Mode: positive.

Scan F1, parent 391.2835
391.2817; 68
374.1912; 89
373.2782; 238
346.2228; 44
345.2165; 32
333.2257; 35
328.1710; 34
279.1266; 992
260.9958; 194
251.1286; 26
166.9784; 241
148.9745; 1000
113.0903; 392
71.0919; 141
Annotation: Best ion formula, uncertain: C24H39O4+. Some main peaks are unassigned, so the spectrum may be mixed. RT = 3.3 min

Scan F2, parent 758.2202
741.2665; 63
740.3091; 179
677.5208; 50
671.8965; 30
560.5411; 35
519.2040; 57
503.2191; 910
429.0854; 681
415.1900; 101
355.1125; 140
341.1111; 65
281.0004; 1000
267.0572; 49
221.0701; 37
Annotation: Likely siloxane background ion. This scan alone may not settle the call. (p = 0.93). RT = 4.3 min

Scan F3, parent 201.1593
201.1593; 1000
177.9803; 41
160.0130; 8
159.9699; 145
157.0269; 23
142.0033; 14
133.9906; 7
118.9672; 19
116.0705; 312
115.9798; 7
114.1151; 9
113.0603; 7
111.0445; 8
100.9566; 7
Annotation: C10H21N2O2+; most likely C10H20N2O2 as [M+H]+. No structure assigned. (p = 0.77). RT = 4.6 min

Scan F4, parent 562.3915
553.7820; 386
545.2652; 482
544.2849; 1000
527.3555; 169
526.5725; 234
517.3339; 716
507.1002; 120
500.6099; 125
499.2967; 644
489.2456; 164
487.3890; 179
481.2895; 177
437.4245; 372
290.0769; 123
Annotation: Losses from the precursor: H2O + NH3 to 527.3555, C2H7N to 517.3339. RT = 3.1 min

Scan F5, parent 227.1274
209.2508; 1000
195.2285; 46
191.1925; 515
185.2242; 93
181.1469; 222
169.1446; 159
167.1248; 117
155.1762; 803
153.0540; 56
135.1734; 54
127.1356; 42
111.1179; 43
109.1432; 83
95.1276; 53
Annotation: Best ion formula, uncertain: C12H19O4+. This scan alone may not settle the call. Some main peaks are unassigned, so the spectrum may be mixed. RT = 8.0 min

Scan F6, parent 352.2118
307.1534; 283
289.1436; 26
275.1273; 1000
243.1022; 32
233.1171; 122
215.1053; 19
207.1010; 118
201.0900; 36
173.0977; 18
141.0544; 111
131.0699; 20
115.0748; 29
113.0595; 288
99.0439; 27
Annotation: Fragment formulas: 307.1534 C17H23O5+, 275.1273 C16H19O4+, 113.0595 C6H9O2+. Best ion formula, uncertain: C19H30NO5+. (p = 0.72). RT = 5.6 min

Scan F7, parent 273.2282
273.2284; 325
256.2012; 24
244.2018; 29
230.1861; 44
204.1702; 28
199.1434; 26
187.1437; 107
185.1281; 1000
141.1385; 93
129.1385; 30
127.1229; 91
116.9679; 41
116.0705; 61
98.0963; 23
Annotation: Peaks explained: 230.1861 C11H24N3O2+, 187.1437 C9H19N2O2+, 185.1281 C9H17N2O2+, 141.1385 C8H17N2+, 127.1229 C7H15N2+, 116.0705 C5H10NO2+. C13H29N4O2+; most likely C13H28N4O2 as [M+H]+. No structure assigned. (p = 0.70). RT = 6.0 min

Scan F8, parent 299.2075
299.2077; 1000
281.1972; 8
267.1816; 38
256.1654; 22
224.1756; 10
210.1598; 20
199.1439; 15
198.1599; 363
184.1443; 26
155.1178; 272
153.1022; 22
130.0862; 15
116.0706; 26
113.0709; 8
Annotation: Losses from the precursor: CH4O to 267.1816. Ranked ion formulas (unconfirmed): C14H27N4O3+, score 0.86. If right, neutral C14H26N4O3, [M+H]+. Under C14H27N4O3+: assigned ions: 267.1816 C13H23N4O2+, 198.1599 C10H20N3O+, 184.1443 C9H18N3O+, 155.1178 C8H15N2O+. RT = 3.8 min

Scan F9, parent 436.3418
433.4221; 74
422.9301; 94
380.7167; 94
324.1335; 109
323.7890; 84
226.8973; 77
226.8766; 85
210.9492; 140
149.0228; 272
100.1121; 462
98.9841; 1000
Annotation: Best ion formula, uncertain: C26H46NO4+. The call may need more than this one scan. RT = 8.4 min

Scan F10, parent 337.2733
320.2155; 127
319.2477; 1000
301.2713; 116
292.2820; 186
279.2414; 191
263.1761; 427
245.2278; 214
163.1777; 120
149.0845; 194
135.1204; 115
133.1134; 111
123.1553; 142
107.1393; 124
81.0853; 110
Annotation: The ion is C21H37O3+. This scan alone may not settle the call. Some main peaks are unassigned, so the spectrum may be mixed. RT = 3.1 min

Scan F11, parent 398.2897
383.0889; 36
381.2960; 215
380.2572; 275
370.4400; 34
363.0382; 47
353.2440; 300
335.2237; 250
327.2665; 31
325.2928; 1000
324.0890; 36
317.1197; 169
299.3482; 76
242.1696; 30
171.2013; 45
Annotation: Best ion formula, uncertain: C22H40NO5+. Some main peaks are unassigned, so the spectrum may be mixed. RT = 4.8 min

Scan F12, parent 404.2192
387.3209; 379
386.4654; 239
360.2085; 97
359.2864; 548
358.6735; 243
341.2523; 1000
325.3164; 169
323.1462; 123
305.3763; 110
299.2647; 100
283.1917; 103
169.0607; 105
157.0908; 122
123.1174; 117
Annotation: By mass alone: 169.0607 C7H9N2O3+, 123.1174 C9H15+. RT = 8.6 min

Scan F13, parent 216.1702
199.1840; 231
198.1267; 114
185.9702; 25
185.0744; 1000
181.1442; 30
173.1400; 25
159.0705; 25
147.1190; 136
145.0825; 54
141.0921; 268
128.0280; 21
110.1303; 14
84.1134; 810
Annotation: The ion is C10H22N3O2+. This scan alone may not settle the call. Some main peaks are unassigned, so the spectrum may be mixed. RT = 4.7 min

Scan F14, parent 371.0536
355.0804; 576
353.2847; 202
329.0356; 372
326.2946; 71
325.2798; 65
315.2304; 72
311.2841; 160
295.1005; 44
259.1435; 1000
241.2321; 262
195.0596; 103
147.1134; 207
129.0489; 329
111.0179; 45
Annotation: Likely metal adduct ion. This scan alone may not settle the call. (p = 0.76). RT = 9.7 min

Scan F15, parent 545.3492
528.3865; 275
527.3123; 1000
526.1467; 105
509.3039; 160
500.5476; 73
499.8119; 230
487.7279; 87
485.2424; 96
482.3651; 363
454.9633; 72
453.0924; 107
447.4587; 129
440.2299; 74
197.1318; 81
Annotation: Best ion formula, uncertain: C31H50N2O4P+. This ion alone may not settle the call. RT = 10.2 min

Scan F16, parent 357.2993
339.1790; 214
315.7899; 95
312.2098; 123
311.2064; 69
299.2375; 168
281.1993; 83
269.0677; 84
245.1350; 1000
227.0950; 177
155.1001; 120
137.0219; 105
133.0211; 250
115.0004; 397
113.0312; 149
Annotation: The ion is C21H41O4+. This scan alone may not settle the call. Some main peaks are unassigned, so the spectrum may be mixed. RT = 5.3 min

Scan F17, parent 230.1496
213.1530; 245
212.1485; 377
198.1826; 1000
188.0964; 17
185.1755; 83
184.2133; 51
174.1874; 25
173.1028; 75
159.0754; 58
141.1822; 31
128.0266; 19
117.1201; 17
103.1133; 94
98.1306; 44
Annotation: The ion is C10H20N3O3+. This scan alone may not settle the call. Some main peaks are unassigned, so the spectrum may be mixed. RT = 4.0 min

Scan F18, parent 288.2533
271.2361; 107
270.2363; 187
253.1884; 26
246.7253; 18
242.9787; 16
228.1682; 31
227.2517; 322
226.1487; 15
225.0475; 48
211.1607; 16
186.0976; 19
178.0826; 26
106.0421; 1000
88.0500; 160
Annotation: The ion is C16H34NO3+. This scan alone may not settle the call. RT = 10.0 min

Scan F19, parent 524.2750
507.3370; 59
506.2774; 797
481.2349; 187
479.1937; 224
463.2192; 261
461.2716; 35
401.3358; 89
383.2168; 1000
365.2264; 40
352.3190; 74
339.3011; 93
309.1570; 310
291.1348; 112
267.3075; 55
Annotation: Fragments: 481.2349 C27H33N2O6+, 383.2168 C19H31N2O6+, 291.1348 C15H19N2O4+. Best ion formula, uncertain: C29H38N3O6+. (p = 0.59). RT = 8.1 min

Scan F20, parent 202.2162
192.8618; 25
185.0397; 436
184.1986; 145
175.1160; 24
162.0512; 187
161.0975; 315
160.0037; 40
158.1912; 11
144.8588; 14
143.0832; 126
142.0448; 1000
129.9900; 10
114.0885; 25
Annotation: Best ion formula, uncertain: C12H28NO+. Some main peaks are unassigned, so the spectrum may be mixed. RT = 9.9 min

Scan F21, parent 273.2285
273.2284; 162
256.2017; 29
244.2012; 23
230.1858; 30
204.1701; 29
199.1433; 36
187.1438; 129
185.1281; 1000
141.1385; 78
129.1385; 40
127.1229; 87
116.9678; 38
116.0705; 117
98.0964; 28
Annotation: Assigned ions: 187.1438 C9H19N2O2+, 185.1281 C9H17N2O2+, 116.0705 C5H10NO2+. C13H29N4O2+; most likely C13H28N4O2 as [M+H]+. No structure assigned. (p = 0.70). RT = 7.0 min

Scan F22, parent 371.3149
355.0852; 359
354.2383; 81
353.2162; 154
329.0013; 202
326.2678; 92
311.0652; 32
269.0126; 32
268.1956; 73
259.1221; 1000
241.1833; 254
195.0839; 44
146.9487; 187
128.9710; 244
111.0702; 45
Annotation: The ion is C22H43O4+. This scan alone may not settle the call. Some main peaks are unassigned, so the spectrum may be mixed. RT = 5.4 min

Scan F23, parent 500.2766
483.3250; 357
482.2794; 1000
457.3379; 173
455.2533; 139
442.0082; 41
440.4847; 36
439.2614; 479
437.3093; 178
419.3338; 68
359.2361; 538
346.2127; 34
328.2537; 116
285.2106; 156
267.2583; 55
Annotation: Best ion formula, uncertain: C25H43NO7P+. This scan alone may not settle the call. RT = 8.8 min

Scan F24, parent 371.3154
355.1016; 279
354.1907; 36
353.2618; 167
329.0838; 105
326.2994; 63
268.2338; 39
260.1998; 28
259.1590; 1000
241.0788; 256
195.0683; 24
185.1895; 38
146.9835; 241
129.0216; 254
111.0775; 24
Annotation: The ion is C22H43O4+. This scan alone may not settle the call. Some main peaks are unassigned, so the spectrum may be mixed. RT = 4.3 min

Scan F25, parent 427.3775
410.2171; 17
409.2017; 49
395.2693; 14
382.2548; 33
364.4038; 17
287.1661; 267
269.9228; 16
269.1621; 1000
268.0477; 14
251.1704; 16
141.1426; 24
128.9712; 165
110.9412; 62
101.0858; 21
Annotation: The ion is C26H51O4+. This scan alone may not settle the call. Some main peaks are unassigned, so the spectrum may be mixed. RT = 6.2 min

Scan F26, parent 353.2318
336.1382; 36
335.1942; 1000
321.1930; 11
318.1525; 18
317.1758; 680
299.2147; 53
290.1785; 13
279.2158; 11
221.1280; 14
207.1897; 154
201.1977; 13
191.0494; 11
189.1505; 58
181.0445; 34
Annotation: The ion is C20H33O5+. This scan alone may not settle the call. Some main peaks are unassigned, so the spectrum may be mixed. RT = 4.0 min

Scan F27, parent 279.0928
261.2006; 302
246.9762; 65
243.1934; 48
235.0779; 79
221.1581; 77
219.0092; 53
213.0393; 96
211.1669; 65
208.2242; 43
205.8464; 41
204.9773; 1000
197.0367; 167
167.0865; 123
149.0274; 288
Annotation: Best ion formula, uncertain: C18H16OP+. The call may need more than this one scan. Some main peaks are unassigned, so the spectrum may be mixed. RT = 3.3 min

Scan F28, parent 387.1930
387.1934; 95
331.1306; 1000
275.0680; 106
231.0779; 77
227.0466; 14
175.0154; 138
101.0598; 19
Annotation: Losses from the precursor: C4H8 to 331.1306. Ranked ion formulas (unconfirmed): C19H32O6P+, score 0.20. RT = 8.3 min

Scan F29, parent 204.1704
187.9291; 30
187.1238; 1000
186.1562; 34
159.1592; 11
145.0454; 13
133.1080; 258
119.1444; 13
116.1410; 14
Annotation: The ion is C9H22N3O2+. This scan alone may not settle the call. Some main peaks are unassigned, so the spectrum may be mixed. RT = 4.6 min

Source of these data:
Source: Mus musculus
Mass spectrometer: LTQ Orbitrap Velos Pro
This injection: material: lung; time: 7 days; method: lipidomics LC-MS/MS positive mode, LTQ Orbitrap Velos Pro
Dataset: Mouse lung lipidomics response to a wild type infectious clone of H7N9 Influenza virus and mutants
